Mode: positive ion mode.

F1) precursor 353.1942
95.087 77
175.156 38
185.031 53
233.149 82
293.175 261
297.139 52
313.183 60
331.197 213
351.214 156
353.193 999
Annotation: Tentative composition C17H30NaO6+. This scan alone may not settle the call. It comes off at 332 s.

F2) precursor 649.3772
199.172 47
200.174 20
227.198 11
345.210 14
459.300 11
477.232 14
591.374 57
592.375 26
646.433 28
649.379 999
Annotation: Tentative composition C30H58NaO13+. This scan alone may not settle the call. It comes off at 338 s.

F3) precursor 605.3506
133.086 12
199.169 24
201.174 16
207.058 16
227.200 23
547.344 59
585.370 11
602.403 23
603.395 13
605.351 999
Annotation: [M+Na]+ of C28H54O12; best candidate, uncertain: CCCCCCCCCC(=O)OCCOCCOCCOCCOCCOCCOCCOCCOCC(=O)O. This scan alone may not settle the call. Confidence 0.69. It comes off at 339 s.
Peak formulas, by exact mass: 199.169 C12H23O2+; 227.200 C14H27O2+; 605.351 C28H54NaO12+ (precursor)
Chance of each structure for C28H54O12 [M+Na]+: CCCCCCCCCC(=O)OCCOCCOCCOCCOCCOCCOCCOCCOCC(=O)O: 0.69; not listed: 0.31

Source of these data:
Species: Homo sapiens
Mass spectrometer: maXis
Study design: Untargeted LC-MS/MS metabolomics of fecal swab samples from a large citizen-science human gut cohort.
Material: feces
Extract: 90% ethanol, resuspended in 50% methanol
Data set: AmericanGut3K dataset
Tags: Fecal
